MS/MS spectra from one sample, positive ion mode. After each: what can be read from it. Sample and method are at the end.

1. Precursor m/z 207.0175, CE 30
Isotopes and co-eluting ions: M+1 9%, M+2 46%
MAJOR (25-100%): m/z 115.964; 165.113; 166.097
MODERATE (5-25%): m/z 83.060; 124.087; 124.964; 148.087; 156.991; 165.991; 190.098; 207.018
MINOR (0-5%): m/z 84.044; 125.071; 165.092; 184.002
Low-mass fragments fit 83.060 C4H7N2+. RT 433 s.

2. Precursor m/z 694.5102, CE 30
MAJOR (25-100%): m/z 89.060 [C4H9O2+]; 307.263 [C20H35O2+]; 353.266; 354.270
MODERATE (5-25%): m/z 77.064; 81.070 [C6H9+]; 95.085 [C7H11+]; 109.101 [C8H13+]; 115.037; 133.086 [C6H13O3+]; 363.285; 364.290; 602.520
Likely formula C36H68O11 ([M+NH4]+, ion C36H72NO11+). A better scan would help confirm this. The spectrum may be mixed. RT 433 s.
Candidates for C36H68O11 [M+NH4]+, with the chance of each: CCCCCC=CCC=CCCCCCCCC(=O)OCCOCCOCCOCCOCCOCCOCCOCCOCCO (in silico) (0.18) | other (0.82)

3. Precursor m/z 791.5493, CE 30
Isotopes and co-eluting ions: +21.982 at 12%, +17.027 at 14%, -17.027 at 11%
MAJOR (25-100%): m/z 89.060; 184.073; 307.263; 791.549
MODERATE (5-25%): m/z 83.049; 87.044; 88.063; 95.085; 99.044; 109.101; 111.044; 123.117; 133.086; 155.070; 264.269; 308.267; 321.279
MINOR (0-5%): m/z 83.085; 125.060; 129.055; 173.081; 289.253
Low-mass fragments fit 155.070 C8H11O3+, 133.086 C6H13O3+, 123.117 C9H15+, 111.044 C6H7O2+, 109.101 C8H13+, 99.044 C5H7O2+, 95.085 C7H11+, 89.060 C4H9O2+, 87.044 C4H7O2+, 83.049 C5H7O+. Often a marker: 133.086 (polyethylene glycol unit), 89.060 (polyethylene glycol unit); isomers are possible. RT 434 s.

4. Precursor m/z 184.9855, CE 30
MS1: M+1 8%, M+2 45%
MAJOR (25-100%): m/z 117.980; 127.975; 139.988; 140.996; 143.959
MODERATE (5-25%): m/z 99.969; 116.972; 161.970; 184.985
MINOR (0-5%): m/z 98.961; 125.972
Reads as inorganic or metal-containing ion. RT 434 s.

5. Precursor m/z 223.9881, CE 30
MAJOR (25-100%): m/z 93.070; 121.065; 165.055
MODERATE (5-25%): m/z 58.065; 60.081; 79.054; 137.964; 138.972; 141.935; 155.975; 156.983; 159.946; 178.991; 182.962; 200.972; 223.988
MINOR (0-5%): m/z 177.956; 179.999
Reads as iron adduct ion (FeC7H8N2O3+). A better scan would help confirm this. The spectrum may be mixed. RT 435 s.

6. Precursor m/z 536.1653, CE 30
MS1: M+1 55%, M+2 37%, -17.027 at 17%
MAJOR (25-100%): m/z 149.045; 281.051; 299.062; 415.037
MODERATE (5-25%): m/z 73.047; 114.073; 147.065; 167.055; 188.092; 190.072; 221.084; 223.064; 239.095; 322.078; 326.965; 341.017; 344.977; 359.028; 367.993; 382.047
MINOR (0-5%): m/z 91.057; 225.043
Low-mass fragments fit 149.045 C5H9O5+, 147.065 C6H11O4+. RT 435 s.

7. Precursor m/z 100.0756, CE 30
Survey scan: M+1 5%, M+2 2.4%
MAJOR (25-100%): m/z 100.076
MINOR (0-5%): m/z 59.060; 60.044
Ion formula probably C5H10NO+. A better scan would help confirm this. RT 435 s.

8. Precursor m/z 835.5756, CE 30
MAJOR (25-100%): m/z 89.060 [C4H9O2+]; 92.955; 99.044 [C5H7O2+]; 133.086 [C6H13O3+]; 307.263 [C20H35O2+]; 321.279 [C21H37O2+]; 835.574 [C42H84NaO14+ precursor]
MODERATE (5-25%): m/z 95.085 [C7H11+]; 109.101 [C8H13+]; 111.044 [C6H7O2+]; 123.117 [C9H15+]; 125.060 [C7H9O2+]; 129.055 [C6H9O3+]; 131.070 [C6H11O3+]; 137.059 [C8H9O2+]; 155.070 [C8H11O3+]; 173.081 [C8H13O4+]; 184.073 [C9H12O4+•]
MINOR (0-5%): m/z 95.049 [C6H7O+]; 113.059 [C6H9O2+]; 177.112 [C8H17O4+]; 199.096 [C10H15O4+]
[M+Na]+ of C42H84O14; a weak lead is CCCCCCCCCCCCCCCCCC(=O)OCCOCCOCCOCCOCCOCCOCCOCCOCCOCCOCCOCCO or something close to it. Class: Fatty Acyls. This ion alone may not settle the call. RT 435 s.

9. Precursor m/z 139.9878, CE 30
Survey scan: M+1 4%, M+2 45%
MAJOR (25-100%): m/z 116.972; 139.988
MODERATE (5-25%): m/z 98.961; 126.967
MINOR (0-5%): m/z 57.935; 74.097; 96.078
Reads as inorganic or metal-containing ion. RT 436 s.

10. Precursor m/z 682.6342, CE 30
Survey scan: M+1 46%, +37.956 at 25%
MAJOR (25-100%): m/z 264.268 [C18H34N+]; 282.279 [C18H36NO+]; 300.290 [C18H38NO2+]; 646.613 [C42H80NO3+ (2 H2O lost)]; 664.624 [C42H82NO4+ (H2O lost)]
MODERATE (5-25%): m/z 81.070 [C6H9+]; 83.085 [C6H11+]; 95.085 [C7H11+]; 97.101 [C7H13+]; 109.101 [C8H13+]; 252.268 [C17H34N+]; 265.251; 280.264 [C18H34NO+]; 628.602 [C42H78NO2+ (3 H2O lost)]
MINOR (0-5%): m/z 90.055; 135.117; 262.253 [C18H32N+]; 270.279; 283.282; 318.300; 424.375; 665.630
Tentatively the lipid Cer 42:1;O4 (C42H83NO5, [M+H]+). RT 436 s.

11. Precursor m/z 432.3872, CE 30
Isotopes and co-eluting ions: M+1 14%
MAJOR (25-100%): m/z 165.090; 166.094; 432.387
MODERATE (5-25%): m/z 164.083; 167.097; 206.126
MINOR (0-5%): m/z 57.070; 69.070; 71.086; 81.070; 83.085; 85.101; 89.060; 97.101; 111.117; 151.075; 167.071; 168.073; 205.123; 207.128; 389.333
Low-mass fragments fit 71.086 C5H11+, 57.070 C4H9+. RT 436 s.

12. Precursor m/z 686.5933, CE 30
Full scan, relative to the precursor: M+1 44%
MAJOR (25-100%): m/z 313.274 [C19H37O3+]
MODERATE (5-25%): m/z 81.070 [C6H9+]; 83.085 [C6H11+]; 85.101 [C6H13+]; 89.060; 95.086 [C7H11+]; 97.101 [C7H13+]; 109.101 [C8H13+]; 123.117 [C9H15+]; 133.086; 239.237 [C16H31O+]; 264.268 [C18H34N+]; 282.279 [C18H36NO+]; 309.279 [C20H37O2+]
MINOR (0-5%): m/z 87.044; 101.071; 121.101; 135.117; 247.241; 257.251; 310.281; 339.289 [C21H39O3+]
Ion formula probably C40H80NO7+. RT 436 s.

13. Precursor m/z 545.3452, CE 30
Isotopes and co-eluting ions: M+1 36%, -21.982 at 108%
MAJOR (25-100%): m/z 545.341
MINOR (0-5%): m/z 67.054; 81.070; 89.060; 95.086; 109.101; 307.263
Tentative formulas, best first: C30H50NaO7+ (score 0.84, explains 100%). Top candidate: [M+Na]+ of C30H50O7. Assuming C30H50NaO7+: fragments: 307.263 C20H35O2+, 109.101 C8H13+, 95.086 C7H11+, 81.070 C6H9+, 67.054 C5H7+. RT 436 s.

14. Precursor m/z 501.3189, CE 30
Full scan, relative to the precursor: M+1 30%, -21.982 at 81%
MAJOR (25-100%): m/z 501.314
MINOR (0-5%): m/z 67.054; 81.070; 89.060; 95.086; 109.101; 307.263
Tentative formulas, best first: C28H46NaO6+ (score 0.65, explains 100%). Top candidate: [M+Na]+ of C28H46O6. Assuming C28H46NaO6+: main product ions: 307.263 C20H35O2+, 109.101 C8H13+, 95.086 C7H11+, 81.070 C6H9+, 67.054 C5H7+. RT 436 s.

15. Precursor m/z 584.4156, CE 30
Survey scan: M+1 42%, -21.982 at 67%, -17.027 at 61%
MAJOR (25-100%): m/z 229.195 [C17H25+]; 257.226 [C19H29+]; 329.247
MODERATE (5-25%): m/z 89.060; 97.101 [C7H13+]; 111.117 [C8H15+]; 119.086 [C9H11+]; 133.086; 161.132 [C12H17+]; 566.551
MINOR (0-5%): m/z 69.033; 87.044 [C4H7O2+]; 95.085; 133.101 [C10H13+]; 163.148; 177.112; 258.230; 280.299; 283.174; 298.310 [C19H40NO+]; 330.252; 548.542
Likely formula C32H54O8 ([M+NH4]+, ion C32H58NO8+). RT 436 s.

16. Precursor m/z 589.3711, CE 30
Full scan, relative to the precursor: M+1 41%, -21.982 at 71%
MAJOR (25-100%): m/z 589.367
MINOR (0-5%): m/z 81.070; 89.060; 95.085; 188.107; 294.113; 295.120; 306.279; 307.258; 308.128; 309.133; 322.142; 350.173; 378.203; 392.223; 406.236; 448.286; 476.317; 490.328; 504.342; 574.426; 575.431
Low-mass fragments fit 95.085 C7H11+, 89.060 C4H9O2+, 81.070 C6H9+. Often a marker: 89.060 (polyethylene glycol unit); isomers are possible. RT 436 s.

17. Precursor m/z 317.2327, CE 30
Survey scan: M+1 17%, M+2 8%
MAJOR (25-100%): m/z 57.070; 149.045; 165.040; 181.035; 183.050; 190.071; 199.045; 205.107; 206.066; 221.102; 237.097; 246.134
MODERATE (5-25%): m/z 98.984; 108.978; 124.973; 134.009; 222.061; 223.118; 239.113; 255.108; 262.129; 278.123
Low-mass fragments fit 149.045 C5H9O5+, 57.070 C4H9+. RT 436 s.

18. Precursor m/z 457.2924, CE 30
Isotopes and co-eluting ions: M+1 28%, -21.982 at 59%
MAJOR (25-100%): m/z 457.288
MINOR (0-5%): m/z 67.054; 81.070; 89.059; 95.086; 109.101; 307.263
Low-mass fragments fit 95.086 C7H11+, 81.070 C6H9+, 67.054 C5H7+. Tentative formulas, best first: C26H42NaO5+ (score 0.39, explains 74%). RT 437 s.

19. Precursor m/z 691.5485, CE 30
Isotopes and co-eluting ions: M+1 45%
MAJOR (25-100%): m/z 691.548 [C40H76NaO7+ precursor]
MODERATE (5-25%): m/z 353.266 [C19H38NaO4+]
MINOR (0-5%): m/z 115.036 [C3H8NaO3+]; 361.271 [C21H38NaO3+]
Likely formula C40H76O7 ([M+Na]+, ion C40H76NaO7+). This ion alone may not settle the call. RT 437 s.

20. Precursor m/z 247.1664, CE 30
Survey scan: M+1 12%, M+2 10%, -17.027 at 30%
MAJOR (25-100%): m/z 124.087 [C6H10N3+]
MINOR (0-5%): m/z 148.087; 165.113; 189.113
Ion formula probably C12H19N6+. RT 437 s.

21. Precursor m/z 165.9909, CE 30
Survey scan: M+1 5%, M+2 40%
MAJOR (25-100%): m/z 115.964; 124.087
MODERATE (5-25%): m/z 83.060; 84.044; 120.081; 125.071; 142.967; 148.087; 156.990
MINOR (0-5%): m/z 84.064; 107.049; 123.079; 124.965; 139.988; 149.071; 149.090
Reads as inorganic or metal-containing ion. A better scan would help confirm this. RT 437 s.

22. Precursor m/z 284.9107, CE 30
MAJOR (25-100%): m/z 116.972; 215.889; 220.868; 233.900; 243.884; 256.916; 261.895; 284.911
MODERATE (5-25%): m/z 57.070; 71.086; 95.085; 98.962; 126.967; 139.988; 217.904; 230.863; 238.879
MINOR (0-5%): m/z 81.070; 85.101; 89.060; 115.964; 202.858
Reads as inorganic or metal-containing ion. RT 438 s.

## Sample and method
Organism or sample type: Lacticaseibacillus casei
Mass spectrometer: Thermo Orbitrap Exploris 120
Run details: genotype: wild type; medium: MRS; dose: 1.5 mM; material: bacterial cells; treatment: hydrogen peroxide oxidative stress; method: positive ion mode, reversed phase; time: 2 hours
Title: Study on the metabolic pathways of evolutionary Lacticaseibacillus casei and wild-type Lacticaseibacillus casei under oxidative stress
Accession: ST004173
